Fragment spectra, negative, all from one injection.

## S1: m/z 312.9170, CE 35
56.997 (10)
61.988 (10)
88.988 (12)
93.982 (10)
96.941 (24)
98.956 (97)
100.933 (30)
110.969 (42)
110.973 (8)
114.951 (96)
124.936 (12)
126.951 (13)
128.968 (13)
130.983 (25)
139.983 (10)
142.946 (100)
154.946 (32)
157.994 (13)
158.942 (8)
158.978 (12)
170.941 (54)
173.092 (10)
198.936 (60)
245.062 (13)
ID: Likely inorganic or metal-containing ion. RT 53 s.

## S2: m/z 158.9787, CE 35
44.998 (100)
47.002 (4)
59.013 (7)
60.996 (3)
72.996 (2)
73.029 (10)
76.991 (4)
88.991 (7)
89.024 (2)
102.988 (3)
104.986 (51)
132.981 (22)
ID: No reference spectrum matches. Formula: undetermined. RT 53 s.

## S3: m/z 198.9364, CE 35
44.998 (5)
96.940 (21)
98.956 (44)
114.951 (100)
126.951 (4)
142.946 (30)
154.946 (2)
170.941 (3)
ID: Likely inorganic or metal-containing ion. RT 53 s.

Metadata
Species: Homo sapiens
Instrument: Thermo Orbitrap Fusion Lumos Tribrid
Method: reversed-phase negative
Clinical group: leukemia, long-term responder to CD19 CAR T therapy
Treatment: CD19 CAR T cell therapy
Time: day 28 after CAR T infusion
Material: bone marrow serum
Run details: sample source: Bone marrow serum
Dataset: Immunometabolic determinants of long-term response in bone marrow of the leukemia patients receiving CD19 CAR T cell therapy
